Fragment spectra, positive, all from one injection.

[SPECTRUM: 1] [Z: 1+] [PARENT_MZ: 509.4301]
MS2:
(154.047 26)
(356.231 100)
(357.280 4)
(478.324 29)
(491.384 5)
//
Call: Ion formula probably C30H57N2O4+. This scan alone may not settle the call. Some main peaks are unassigned, so the spectrum may be mixed. RT 3.6 min.

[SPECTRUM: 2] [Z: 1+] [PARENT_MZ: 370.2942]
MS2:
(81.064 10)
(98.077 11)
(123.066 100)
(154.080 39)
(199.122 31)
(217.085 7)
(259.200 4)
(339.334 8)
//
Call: Ion formula probably C21H40NO4+. This scan alone may not settle the call. RT 3.7 min.

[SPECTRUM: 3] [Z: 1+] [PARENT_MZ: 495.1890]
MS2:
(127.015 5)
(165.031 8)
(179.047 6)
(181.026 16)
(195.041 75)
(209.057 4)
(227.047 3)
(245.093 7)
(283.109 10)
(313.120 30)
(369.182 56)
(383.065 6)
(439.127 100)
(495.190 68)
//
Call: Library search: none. Formula candidates: C21H37O9P2+ 0.61. If right, neutral C21H36O9P2, [M+H]+. Under C21H37O9P2+: assigned ions: 439.127 C17H29O9P2+, 383.065 C13H21O9P2+, 369.182 C19H30O5P+, 313.120 C15H22O5P+, 283.109 C14H20O4P+, 245.093 C11H18O4P+, 195.041 C6H12O5P+, 181.026 C5H10O5P+, 179.047 C6H12O4P+, 165.031 C5H10O4P+, 127.015 C2H8O4P+. Mass differences fit C4H8 to 439.127. RT 4.5 min.

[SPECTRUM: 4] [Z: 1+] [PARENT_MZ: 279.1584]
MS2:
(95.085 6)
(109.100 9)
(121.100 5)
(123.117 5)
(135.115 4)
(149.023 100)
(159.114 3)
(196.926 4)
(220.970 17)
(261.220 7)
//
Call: Ion C16H23O4+, likely [M+H]+ of C16H22O4; structure open. RT 3.2 min.
Peaks: m/z 149.023 C8H5O3+ | m/z 123.117 C9H15+ | m/z 121.100 C9H13+ | m/z 109.100 C8H13+ | m/z 95.085 C7H11+
Ranked candidates for C16H22O4 [M+H]+: Dibutyl phthalate, CCCCOC(=O)c1ccccc1C(=O)OCCCC (0.30) | Diisobutyl phthalate, CC(C)COC(=O)c1ccccc1C(=O)OCC(C)C (0.11) | MEHP, CCCCC(CC)COC(=O)c1ccccc1C(=O)O (0.08) | Octyl hydrogen phthalate, CCCCCCCCOC(=O)c1ccccc1C(=O)O (0.05) | not listed (0.46)

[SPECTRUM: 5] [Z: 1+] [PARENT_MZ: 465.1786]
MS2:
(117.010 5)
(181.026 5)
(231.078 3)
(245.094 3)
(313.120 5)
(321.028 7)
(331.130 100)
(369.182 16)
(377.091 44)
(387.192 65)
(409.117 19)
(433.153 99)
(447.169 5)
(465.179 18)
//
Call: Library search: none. Formula candidates: C20H35O8P2+ 0.53. If right, neutral C20H34O8P2, [M+H]+. Under C20H35O8P2+: main product ions: 447.169 C20H33O7P2+, 433.153 C19H31O7P2+, 409.117 C16H27O8P2+, 377.091 C15H23O7P2+, 369.182 C19H30O5P+, 321.028 C11H15O7P2+, 313.120 C15H22O5P+, 181.026 C5H10O5P+. Mass differences fit CH4O to 433.153, C4H8 to 409.117. RT 4.1 min.

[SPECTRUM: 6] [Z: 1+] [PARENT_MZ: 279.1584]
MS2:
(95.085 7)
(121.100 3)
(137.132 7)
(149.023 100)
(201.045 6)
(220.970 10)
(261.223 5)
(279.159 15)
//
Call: Ion C16H23O4+, likely [M+H]+ of C16H22O4; structure open. Class: Benzene and substituted derivatives. RT 3.6 min.
Peaks: m/z 279.159 precursor | m/z 149.023 C8H5O3+ | m/z 137.132 C10H17+ | m/z 95.085 C7H11+
Ranked candidates for C16H22O4 [M+H]+: Dibutyl phthalate, CCCCOC(=O)c1ccccc1C(=O)OCCCC (0.30) | Diisobutyl phthalate, CC(C)COC(=O)c1ccccc1C(=O)OCC(C)C (0.08) | MEHP, CCCCC(CC)COC(=O)c1ccccc1C(=O)O (0.05) | Octyl hydrogen phthalate, CCCCCCCCOC(=O)c1ccccc1C(=O)O (0.05) | not listed (0.52)

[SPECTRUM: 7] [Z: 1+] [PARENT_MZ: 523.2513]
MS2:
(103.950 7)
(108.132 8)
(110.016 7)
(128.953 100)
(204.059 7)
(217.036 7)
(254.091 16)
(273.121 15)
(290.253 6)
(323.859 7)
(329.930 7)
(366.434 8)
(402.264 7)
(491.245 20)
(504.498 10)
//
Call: Composition C26H36N4NaO6+; not identified further. Another ion of the same compound would help confirm this. RT 2.7 min.

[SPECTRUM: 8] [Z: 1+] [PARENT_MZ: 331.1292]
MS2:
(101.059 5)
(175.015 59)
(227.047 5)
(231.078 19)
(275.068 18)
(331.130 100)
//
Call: Ion formula probably C15H24O6P+. RT 4.2 min.
Peaks: m/z 331.130 precursor | m/z 275.068 C11H16O6P+ (loss of C4H8) | m/z 231.078 C10H16O4P+ | m/z 227.047 C10H12O4P+ | m/z 175.015 C6H8O4P+ | m/z 101.059 C5H9O2+
Ranked candidates for C15H23O6P [M+H]+: CCCCOP(=O)(OCC1(CO)COC1)Oc1ccccc1 (in silico) (0.15) | not listed (0.85)

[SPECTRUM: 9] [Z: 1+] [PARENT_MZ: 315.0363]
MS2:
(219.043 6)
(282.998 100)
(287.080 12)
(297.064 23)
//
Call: Reads as inorganic or metal-containing ion. This scan alone may not settle the call. RT 2.6 min.

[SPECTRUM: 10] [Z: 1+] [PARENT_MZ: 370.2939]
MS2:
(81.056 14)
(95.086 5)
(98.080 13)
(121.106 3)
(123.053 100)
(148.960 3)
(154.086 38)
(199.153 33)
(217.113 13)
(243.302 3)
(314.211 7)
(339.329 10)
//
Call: Ion formula probably C21H40NO4+. RT 4.5 min.
Peaks: m/z 154.086 C8H12NO2+ | m/z 95.086 C7H11+

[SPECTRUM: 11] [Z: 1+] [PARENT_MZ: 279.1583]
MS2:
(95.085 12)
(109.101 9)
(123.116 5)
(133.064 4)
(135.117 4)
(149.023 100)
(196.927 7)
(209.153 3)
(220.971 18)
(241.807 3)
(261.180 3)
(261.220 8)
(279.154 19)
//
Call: Ion C16H23O4+, likely [M+H]+ of C16H22O4; structure open. Class: Benzene and substituted derivatives. RT 3.4 min.
Peaks: m/z 149.023 C8H5O3+ | m/z 135.117 C10H15+ | m/z 133.064 C9H9O+ | m/z 123.116 C9H15+ | m/z 109.101 C8H13+ | m/z 95.085 C7H11+
Ranked candidates for C16H22O4 [M+H]+: Dibutyl phthalate, CCCCOC(=O)c1ccccc1C(=O)OCCCC (0.30) | Diisobutyl phthalate, CC(C)COC(=O)c1ccccc1C(=O)OCC(C)C (0.11) | MEHP, CCCCC(CC)COC(=O)c1ccccc1C(=O)O (0.08) | Octyl hydrogen phthalate, CCCCCCCCOC(=O)c1ccccc1C(=O)O (0.05) | not listed (0.46)

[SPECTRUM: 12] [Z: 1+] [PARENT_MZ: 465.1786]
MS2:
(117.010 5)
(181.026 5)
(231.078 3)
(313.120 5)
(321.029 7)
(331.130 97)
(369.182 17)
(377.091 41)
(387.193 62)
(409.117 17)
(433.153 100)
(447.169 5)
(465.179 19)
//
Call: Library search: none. Formula candidates: C20H35O8P2+ 0.54. If right, neutral C20H34O8P2, [M+H]+. Under C20H35O8P2+: fragments: 447.169 C20H33O7P2+, 433.153 C19H31O7P2+, 409.117 C16H27O8P2+, 377.091 C15H23O7P2+, 369.182 C19H30O5P+, 321.029 C11H15O7P2+, 313.120 C15H22O5P+, 181.026 C5H10O5P+. Mass differences fit CH4O to 433.153, C4H8 to 409.117. RT 4.0 min.

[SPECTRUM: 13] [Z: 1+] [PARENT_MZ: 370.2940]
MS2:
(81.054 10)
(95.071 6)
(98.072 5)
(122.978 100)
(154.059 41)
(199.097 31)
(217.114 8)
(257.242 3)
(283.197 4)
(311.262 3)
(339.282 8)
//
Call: Ion formula probably C21H40NO4+. Some main peaks are unassigned, so the spectrum may be mixed. RT 3.9 min.

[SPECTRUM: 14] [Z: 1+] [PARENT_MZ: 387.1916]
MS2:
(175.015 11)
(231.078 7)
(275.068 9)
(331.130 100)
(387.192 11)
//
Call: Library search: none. Formula candidates: C19H32O6P+ 0.54; C24H28NaO3+ 0.09. If right, neutral C19H31O6P, [M+H]+. Under C19H32O6P+: fragments: 331.130 C15H24O6P+, 275.068 C11H16O6P+, 231.078 C10H16O4P+, 175.015 C6H8O4P+. Mass differences fit C4H8 to 331.130. RT 4.0 min.

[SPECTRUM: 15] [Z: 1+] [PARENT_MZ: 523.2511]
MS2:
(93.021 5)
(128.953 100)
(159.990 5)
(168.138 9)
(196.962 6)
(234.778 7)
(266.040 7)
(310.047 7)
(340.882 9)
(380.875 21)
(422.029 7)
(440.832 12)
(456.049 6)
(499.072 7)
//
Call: Composition C26H36N4NaO6+; not identified further. Another ion of the same compound would help confirm this. Some main peaks are unassigned, so the spectrum may be mixed. RT 2.8 min.

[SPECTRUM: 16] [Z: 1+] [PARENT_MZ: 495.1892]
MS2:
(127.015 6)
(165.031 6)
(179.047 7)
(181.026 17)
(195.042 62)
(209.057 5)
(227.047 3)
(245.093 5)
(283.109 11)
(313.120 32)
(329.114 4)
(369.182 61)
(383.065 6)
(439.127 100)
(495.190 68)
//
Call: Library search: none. Formula candidates: C21H37O9P2+ 0.59. If right, neutral C21H36O9P2, [M+H]+. Under C21H37O9P2+: main product ions: 439.127 C17H29O9P2+, 383.065 C13H21O9P2+, 369.182 C19H30O5P+, 329.114 C15H22O6P+, 313.120 C15H22O5P+, 283.109 C14H20O4P+, 245.093 C11H18O4P+, 209.057 C7H14O5P+, 195.042 C6H12O5P+, 181.026 C5H10O5P+, 179.047 C6H12O4P+, 165.031 C5H10O4P+, 127.015 C2H8O4P+. Mass differences fit C4H8 to 439.127. RT 4.3 min.

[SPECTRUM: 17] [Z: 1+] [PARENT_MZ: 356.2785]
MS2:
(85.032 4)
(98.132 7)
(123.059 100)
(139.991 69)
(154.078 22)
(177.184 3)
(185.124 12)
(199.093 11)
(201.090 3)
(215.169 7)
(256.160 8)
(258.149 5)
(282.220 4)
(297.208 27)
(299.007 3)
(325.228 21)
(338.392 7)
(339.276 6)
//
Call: Ion formula probably C20H38NO4+. This scan alone may not settle the call. Some main peaks are unassigned, so the spectrum may be mixed. RT 3.9 min.

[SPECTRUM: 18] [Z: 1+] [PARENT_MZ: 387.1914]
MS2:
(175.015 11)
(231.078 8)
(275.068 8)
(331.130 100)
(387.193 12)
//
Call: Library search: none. Formula candidates: C19H32O6P+ 0.55; C24H28NaO3+ 0.09. If right, neutral C19H31O6P, [M+H]+. Under C19H32O6P+: fragment formulas: 331.130 C15H24O6P+, 275.068 C11H16O6P+, 231.078 C10H16O4P+, 175.015 C6H8O4P+. Mass differences fit C4H8 to 331.130. RT 4.4 min.

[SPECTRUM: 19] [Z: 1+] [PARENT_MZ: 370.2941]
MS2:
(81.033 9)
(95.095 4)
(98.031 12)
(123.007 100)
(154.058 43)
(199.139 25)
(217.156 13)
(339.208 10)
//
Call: Ion formula probably C21H40NO4+. RT 4.3 min.

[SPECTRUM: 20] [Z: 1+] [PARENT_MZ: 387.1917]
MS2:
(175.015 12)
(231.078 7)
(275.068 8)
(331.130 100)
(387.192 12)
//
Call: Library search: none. Formula candidates: C19H32O6P+ 0.44. Mass differences fit C4H8 to 331.130. RT 3.9 min.

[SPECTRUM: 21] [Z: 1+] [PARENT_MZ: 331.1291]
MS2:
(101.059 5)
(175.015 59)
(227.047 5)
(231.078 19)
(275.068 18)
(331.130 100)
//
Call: Ion formula probably C15H24O6P+. RT 4.4 min.
Peaks: m/z 331.130 precursor | m/z 275.068 C11H16O6P+ (loss of C4H8) | m/z 231.078 C10H16O4P+ | m/z 227.047 C10H12O4P+ | m/z 175.015 C6H8O4P+ | m/z 101.059 C5H9O2+
Ranked candidates for C15H23O6P [M+H]+: CCCCOP(=O)(OCC1(CO)COC1)Oc1ccccc1 (in silico) (0.15) | not listed (0.85)

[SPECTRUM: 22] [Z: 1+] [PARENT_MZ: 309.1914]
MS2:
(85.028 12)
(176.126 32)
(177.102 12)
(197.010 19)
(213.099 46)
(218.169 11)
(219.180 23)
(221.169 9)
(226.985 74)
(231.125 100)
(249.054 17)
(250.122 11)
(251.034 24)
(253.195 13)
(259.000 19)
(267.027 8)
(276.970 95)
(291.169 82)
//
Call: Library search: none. No confident formula. Fragments with one fitting formula: 85.028 C4H5O2+. RT 2.6 min.

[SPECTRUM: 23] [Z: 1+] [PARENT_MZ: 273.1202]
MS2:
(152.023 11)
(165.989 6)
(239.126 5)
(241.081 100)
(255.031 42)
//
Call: Composition C13H18N2NaO3+; not identified further. Another ion of the same compound would help confirm this. RT 2.8 min.

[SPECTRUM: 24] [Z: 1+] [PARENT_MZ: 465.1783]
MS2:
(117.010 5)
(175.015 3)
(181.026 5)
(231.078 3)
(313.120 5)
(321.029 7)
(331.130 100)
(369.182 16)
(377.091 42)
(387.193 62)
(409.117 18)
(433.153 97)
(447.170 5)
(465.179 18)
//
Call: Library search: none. Formula candidates: C20H35O8P2+ 0.58. If right, neutral C20H34O8P2, [M+H]+. Under C20H35O8P2+: main product ions: 447.170 C20H33O7P2+, 433.153 C19H31O7P2+, 409.117 C16H27O8P2+, 377.091 C15H23O7P2+, 369.182 C19H30O5P+, 321.029 C11H15O7P2+, 313.120 C15H22O5P+, 181.026 C5H10O5P+. Mass differences fit CH4O to 433.153, C4H8 to 409.117. RT 4.3 min.

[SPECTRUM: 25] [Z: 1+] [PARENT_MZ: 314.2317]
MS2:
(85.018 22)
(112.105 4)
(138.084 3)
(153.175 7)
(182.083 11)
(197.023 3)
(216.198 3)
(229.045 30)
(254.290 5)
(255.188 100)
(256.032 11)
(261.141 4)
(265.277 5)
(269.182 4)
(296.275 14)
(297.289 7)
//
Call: Composition C17H32NO4+; not identified further. This scan alone may not settle the call. Some main peaks are unassigned, so the spectrum may be mixed. RT 3.3 min.

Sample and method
Organism: Homo sapiens
Acquired on: LTQ Velos ETD
Material: blood plasma
Clinical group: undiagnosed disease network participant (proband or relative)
Method: LC-MS/MS lipidomics, positive mode
Data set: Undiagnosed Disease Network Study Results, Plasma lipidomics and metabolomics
